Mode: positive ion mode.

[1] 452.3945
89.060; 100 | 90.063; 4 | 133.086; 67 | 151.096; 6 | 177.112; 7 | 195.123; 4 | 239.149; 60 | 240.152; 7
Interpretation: [M+NH4]+ of C24H50O6; probably CCCCCCCCCCCCCCOCCOCCOCCOCCOCCO or a near isomer. Likely class: Organooxygen compounds. Estimated probability 0.75. Elutes at 6.3 min.
Ranked candidates for C24H50O6 [M+NH4]+: 0.75 CCCCCCCCCCCCCCOCCOCCOCCOCCOCCO; 0.25 something else
Annotated peaks: 239.149 C10H23O6+; 195.123 C8H19O5+; 151.096 C6H15O4+

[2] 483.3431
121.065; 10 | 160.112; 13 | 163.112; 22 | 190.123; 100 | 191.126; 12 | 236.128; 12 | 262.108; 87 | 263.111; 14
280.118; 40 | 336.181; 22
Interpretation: Tentative formulas, best first: C26H47N2O6+ 0.19. Fragments with one fitting formula: 163.112 C11H15O+, 160.112 C11H14N+, 121.065 C8H9O+. Elutes at 6.4 min.

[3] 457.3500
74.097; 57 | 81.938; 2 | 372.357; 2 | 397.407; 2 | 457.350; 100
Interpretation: The ion is C24H50NaO6+. This ion alone may not settle the call. Elutes at 6.4 min.

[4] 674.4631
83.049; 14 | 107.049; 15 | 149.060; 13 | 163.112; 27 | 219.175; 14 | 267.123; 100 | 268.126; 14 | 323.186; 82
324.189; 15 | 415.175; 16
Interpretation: [M+NH4]+ of C39H60O8, probably CC(C)(C)c1cc(CCC(=O)OCC(CO)(CO)COC(=O)CCc2cc(C(C)(C)C)c(O)c(C(C)(C)C)c2)cc(C(C)(C)C)c1O. Likely class: Benzene and substituted derivatives. Estimated probability 0.76. Elutes at 6.4 min.
Ranked candidates for C39H60O8 [M+NH4]+: 0.76 CC(C)(C)c1cc(CCC(=O)OCC(CO)(CO)COC(=O)CCc2cc(C(C)(C)C)c(O)c(C(C)(C)C)c2)cc(C(C)(C)C)c1O; 0.24 something else
Annotated peaks: 323.186 C18H27O5+; 267.123 C14H19O5+; 219.175 C15H23O+ (piece *Cc1cc(C(C)(C)C)c(O)c(C(C)(C)C)c1); 163.112 C11H15O+; 149.060 C9H9O2+; 107.049 C7H7O+ hydroxybenzyl; 83.049 C5H7O+

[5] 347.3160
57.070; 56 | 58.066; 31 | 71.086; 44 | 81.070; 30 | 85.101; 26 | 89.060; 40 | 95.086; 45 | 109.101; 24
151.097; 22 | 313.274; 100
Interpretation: Tentatively 2-[2-(2-tetradecoxyethoxy)ethoxy]ethanol, CCCCCCCCCCCCCCOCCOCCOCCO or a related isomer (C20H42O4, [M+H]+). Likely class: Organooxygen compounds. Estimated probability 0.63. Elutes at 6.4 min.
Ranked candidates for C20H42O4 [M+H]+: 0.63 2-[2-(2-tetradecoxyethoxy)ethoxy]ethanol, CCCCCCCCCCCCCCOCCOCCOCCO; 0.37 something else
Annotated peaks: 313.274 C19H37O3+ (loss of CH6O); 151.097 C6H15O4+; 109.101 C8H13+; 95.086 C7H11+; 85.101 C6H13+; 81.070 C6H9+; 71.086 C5H11+; 57.070 C4H9+

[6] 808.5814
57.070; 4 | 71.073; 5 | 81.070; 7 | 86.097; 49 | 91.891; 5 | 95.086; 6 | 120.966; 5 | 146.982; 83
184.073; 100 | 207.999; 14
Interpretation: Best ion formula, uncertain: C44H84NNaO8P+. Estimated probability 0.52. Elutes at 6.4 min.
Annotated peaks: 207.999 C3H8NNaO6P+; 146.982 C2H5NaO4P+; 95.086 C7H11+; 86.097 C5H12N+; 81.070 C6H9+; 57.070 C4H9+

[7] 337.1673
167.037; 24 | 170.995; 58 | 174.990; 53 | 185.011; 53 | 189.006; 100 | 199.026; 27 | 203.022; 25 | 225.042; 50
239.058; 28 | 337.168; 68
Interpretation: Likely metal adduct ion. Estimated probability 0.88. Elutes at 6.4 min.

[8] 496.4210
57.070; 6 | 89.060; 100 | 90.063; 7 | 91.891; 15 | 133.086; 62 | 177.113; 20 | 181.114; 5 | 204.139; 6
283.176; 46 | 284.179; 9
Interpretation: Ion C26H58NO7+, likely [M+NH4]+ of C26H54O7; structure open. Estimated probability 0.89. Elutes at 6.5 min.
Ranked candidates for C26H54O7 [M+NH4]+: 0.30 3,6,9,12,15,18-Hexaoxadotriacontan-1-ol, CCCCCCCCCCCCCCOCCOCCOCCOCCOCCOCCO; 0.07 CCCCCCCCCCCCC(C)OCCOCCOCCOCCOCCOCCO (in silico); 0.63 something else
Annotated peaks: 283.176 C12H27O7+; 204.139 C13H18NO+; 57.070 C4H9+

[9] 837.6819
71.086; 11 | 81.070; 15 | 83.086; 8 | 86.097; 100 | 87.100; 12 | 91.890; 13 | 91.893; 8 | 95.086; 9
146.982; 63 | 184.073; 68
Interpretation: Fragments with one fitting formula: 95.086 C7H11+, 86.097 C5H12N+, 83.086 C6H11+, 81.070 C6H9+, 71.086 C5H11+. Elutes at 6.5 min.

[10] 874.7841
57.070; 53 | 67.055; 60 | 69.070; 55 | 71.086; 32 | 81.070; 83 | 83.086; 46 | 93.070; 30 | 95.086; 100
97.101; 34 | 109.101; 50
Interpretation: Best ion formula, uncertain: C55H104NO6+. Elutes at 6.5 min.
Annotated peaks: 109.101 C8H13+; 97.101 C7H13+; 95.086 C7H11+; 93.070 C7H9+; 83.086 C6H11+; 81.070 C6H9+; 71.086 C5H11+; 69.070 C5H9+; 67.055 C5H7+; 57.070 C4H9+

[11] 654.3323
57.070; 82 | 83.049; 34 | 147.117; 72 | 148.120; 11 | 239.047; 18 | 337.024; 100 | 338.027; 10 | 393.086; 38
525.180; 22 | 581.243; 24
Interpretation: Ion C33H54NO8P2+, likely [M+NH4]+ of C33H50O8P2; structure open. Estimated probability 0.76. Elutes at 6.5 min.
Ranked candidates for C33H50O8P2 [M+NH4]+: 0.39 CC(C)(C)c1ccc(OP2(=O)OCC3(CO2)COP(=O)(Oc2ccc(C(C)(C)C)cc2C(C)(C)C)OC3)c(C(C)(C)C)c1; 0.61 something else
Annotated peaks: 581.243 C29H43O8P2+ (loss of C4H11N); 525.180 C25H35O8P2+; 393.086 C15H23O8P2+; 337.024 C11H15O8P2+; 239.047 C11H12O4P+; 147.117 C11H15+; 83.049 C5H7O+; 57.070 C4H9+

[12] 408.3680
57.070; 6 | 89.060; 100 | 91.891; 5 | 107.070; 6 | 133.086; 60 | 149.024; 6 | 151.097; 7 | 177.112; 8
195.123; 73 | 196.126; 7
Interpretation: Tentatively 2-[2-[2-(2-tetradecoxyethoxy)ethoxy]ethoxy]ethanol, CCCCCCCCCCCCCCOCCOCCOCCOCCO or a related isomer (C22H46O5, [M+NH4]+). Likely class: Organooxygen compounds. Estimated probability 0.63. Elutes at 6.5 min.
Ranked candidates for C22H46O5 [M+NH4]+: 0.63 2-[2-[2-(2-tetradecoxyethoxy)ethoxy]ethoxy]ethanol, CCCCCCCCCCCCCCOCCOCCOCCOCCO; 0.37 something else
Annotated peaks: 195.123 C8H19O5+; 151.097 C6H15O4+; 107.070 C4H11O3+; 57.070 C4H9+

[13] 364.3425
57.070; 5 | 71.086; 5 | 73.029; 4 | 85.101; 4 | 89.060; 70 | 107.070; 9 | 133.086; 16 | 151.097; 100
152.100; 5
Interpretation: Tentatively 2-[2-(2-tetradecoxyethoxy)ethoxy]ethanol, CCCCCCCCCCCCCCOCCOCCOCCO or a related isomer (C20H42O4, [M+NH4]+). Likely class: Organooxygen compounds. Estimated probability 0.59. Elutes at 6.6 min.
Ranked candidates for C20H42O4 [M+NH4]+: 0.59 2-[2-(2-tetradecoxyethoxy)ethoxy]ethanol, CCCCCCCCCCCCCCOCCOCCOCCO; 0.41 something else
Annotated peaks: 151.097 C6H15O4+; 107.070 C4H11O3+; 85.101 C6H13+; 73.029 C3H5O2+; 71.086 C5H11+; 57.070 C4H9+

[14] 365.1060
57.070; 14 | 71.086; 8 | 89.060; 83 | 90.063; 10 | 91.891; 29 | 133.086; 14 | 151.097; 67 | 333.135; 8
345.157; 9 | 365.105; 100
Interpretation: Best ion formula, uncertain: C12H22NaO11+. A better scan would help confirm this. Estimated probability 0.70. Elutes at 6.6 min.
Annotated peaks: 365.105 precursor; 151.097 C6H15O4+; 133.086 C6H13O3+; 89.060 C4H9O2+; 71.086 C5H11+; 57.070 C4H9+

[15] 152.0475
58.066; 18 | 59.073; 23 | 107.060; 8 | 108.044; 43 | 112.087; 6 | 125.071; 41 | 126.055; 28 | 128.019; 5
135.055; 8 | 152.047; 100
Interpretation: Fragments with one fitting formula: 58.066 C3H8N+. Elutes at 6.6 min.

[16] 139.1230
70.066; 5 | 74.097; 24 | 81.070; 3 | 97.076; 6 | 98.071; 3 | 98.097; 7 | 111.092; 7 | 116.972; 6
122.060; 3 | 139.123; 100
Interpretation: Best ion formula, uncertain: C8H15N2+. Estimated probability 0.88. Elutes at 6.6 min.
Annotated peaks: 139.123 precursor; 111.092 C6H11N2+ (loss of C2H4); 98.097 C6H12N+ (loss of C2H3N); 97.076 C5H9N2+ (loss of C3H6); 81.070 C6H9+ (loss of C2H6N2); 74.097 C4H12N+ (loss of C4H3N); 70.066 C4H8N+ (loss of C4H7N)

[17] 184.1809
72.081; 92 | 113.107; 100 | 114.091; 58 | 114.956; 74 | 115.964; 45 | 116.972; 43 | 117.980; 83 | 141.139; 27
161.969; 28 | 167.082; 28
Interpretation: Best ion formula, uncertain: C10H22N3+. Some main peaks are unassigned, so the spectrum may be mixed. Elutes at 6.7 min.

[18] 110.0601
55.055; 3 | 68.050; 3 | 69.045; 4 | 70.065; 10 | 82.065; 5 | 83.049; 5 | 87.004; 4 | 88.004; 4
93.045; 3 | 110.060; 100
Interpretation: Best ion formula, uncertain: C6H8NO+. Estimated probability 0.82. Elutes at 6.7 min.
Annotated peaks: 110.060 precursor; 83.049 C5H7O+ (loss of HCN); 82.065 C5H8N+ (loss of CO); 68.050 C4H6N+ (loss of C2H2O); 55.055 C4H7+ (loss of C2HNO)

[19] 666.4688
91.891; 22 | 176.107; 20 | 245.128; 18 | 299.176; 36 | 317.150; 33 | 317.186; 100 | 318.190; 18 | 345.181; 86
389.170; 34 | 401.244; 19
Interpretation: Best ion formula, uncertain: C36H64N3O8+. Estimated probability 0.63. Elutes at 6.7 min.
Annotated peaks: 345.181 C19H25N2O4+; 317.186 C18H25N2O3+; 317.150 C17H21N2O4+; 299.176 C18H23N2O2+; 245.128 C14H17N2O2+; 176.107 C11H14NO+

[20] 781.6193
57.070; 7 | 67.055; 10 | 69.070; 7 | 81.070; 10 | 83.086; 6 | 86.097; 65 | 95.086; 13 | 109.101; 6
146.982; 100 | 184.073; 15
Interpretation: Fragments with one fitting formula: 109.101 C8H13+, 95.086 C7H11+, 86.097 C5H12N+, 83.086 C6H11+, 81.070 C6H9+, 69.070 C5H9+, 67.055 C5H7+, 57.070 C4H9+. Elutes at 6.7 min.

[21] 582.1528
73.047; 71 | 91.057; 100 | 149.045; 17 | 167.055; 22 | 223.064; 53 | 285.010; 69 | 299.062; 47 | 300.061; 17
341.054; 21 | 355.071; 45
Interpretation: Likely siloxane background ion. Estimated probability 0.95. Elutes at 6.7 min.

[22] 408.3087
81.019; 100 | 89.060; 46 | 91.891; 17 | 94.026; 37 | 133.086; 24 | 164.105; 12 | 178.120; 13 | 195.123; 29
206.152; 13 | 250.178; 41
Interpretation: Fragments with one fitting formula: 133.086 C6H13O3+, 89.060 C4H9O2+. Possible markers: 133.086 (polyethylene glycol unit), 89.060 (polyethylene glycol unit). Elutes at 6.7 min.

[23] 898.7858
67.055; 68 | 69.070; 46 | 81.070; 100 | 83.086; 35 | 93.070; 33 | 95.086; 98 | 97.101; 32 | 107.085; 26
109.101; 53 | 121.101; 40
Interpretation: Best ion formula, uncertain: C57H104NO6+. Elutes at 6.7 min.
Annotated peaks: 121.101 C9H13+; 109.101 C8H13+; 107.085 C8H11+; 97.101 C7H13+; 95.086 C7H11+; 93.070 C7H9+; 83.086 C6H11+; 81.070 C6H9+; 69.070 C5H9+; 67.055 C5H7+

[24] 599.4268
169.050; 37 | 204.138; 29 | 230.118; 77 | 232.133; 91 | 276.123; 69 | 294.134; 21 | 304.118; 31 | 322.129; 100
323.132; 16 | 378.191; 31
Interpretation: Fragments with one fitting formula: 169.050 C8H9O4+. Elutes at 6.8 min.

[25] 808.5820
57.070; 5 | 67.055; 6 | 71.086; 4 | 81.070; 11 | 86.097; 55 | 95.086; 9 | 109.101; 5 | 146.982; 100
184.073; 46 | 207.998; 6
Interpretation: Best ion formula, uncertain: C44H84NNaO8P+. Estimated probability 0.52. Elutes at 6.8 min.
Annotated peaks: 207.998 C3H8NNaO6P+; 146.982 C2H5NaO4P+; 109.101 C8H13+; 95.086 C7H11+; 86.097 C5H12N+; 81.070 C6H9+; 71.086 C5H11+; 67.055 C5H7+; 57.070 C4H9+

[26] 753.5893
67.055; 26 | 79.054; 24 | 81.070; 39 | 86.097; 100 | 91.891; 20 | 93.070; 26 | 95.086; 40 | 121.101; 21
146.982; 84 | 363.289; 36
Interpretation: Probably SM 36:1;O2, C41H83N2O6P, as [M+Na]+. A better scan would help confirm this. Estimated probability 0.81. Elutes at 6.8 min.
Annotated peaks: 146.982 C2H5NaO4P+; 121.101 C9H13+; 95.086 C7H11+; 93.070 C7H9+; 86.097 C5H12N+; 81.070 C6H9+; 79.054 C6H7+; 67.055 C5H7+

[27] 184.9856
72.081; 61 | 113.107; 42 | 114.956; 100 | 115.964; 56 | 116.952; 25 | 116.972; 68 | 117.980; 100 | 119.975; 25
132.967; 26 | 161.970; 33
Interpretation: Likely inorganic or metal-containing ion. A better scan would help confirm this. Estimated probability 0.78. Elutes at 6.8 min.

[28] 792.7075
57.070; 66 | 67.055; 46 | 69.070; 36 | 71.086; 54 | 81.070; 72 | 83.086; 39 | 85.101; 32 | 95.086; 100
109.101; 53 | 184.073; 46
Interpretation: Fragments with one fitting formula: 109.101 C8H13+, 95.086 C7H11+, 85.101 C6H13+, 83.086 C6H11+, 81.070 C6H9+, 71.086 C5H11+, 69.070 C5H9+, 67.055 C5H7+, 57.070 C4H9+. Elutes at 6.8 min.

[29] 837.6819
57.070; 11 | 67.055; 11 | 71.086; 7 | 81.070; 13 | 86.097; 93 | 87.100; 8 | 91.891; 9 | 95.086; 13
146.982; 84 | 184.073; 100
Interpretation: Fragments with one fitting formula: 95.086 C7H11+, 86.097 C5H12N+, 81.070 C6H9+, 71.086 C5H11+, 67.055 C5H7+, 57.070 C4H9+. Elutes at 6.9 min.

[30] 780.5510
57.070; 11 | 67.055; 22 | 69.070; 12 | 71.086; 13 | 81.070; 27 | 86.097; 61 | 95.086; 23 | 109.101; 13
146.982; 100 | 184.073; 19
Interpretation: The ion is C42H80NNaO8P+. Likely class: Glycerophospholipids. Estimated probability 0.92. Elutes at 6.9 min.
Annotated peaks: 146.982 C2H5NaO4P+; 109.101 C8H13+; 95.086 C7H11+; 86.097 C5H12N+; 81.070 C6H9+; 71.086 C5H11+; 69.070 C5H9+; 67.055 C5H7+; 57.070 C4H9+

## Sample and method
Species: Homo sapiens
MS platform: Q Exactive
Sample: material: human milk
Accession: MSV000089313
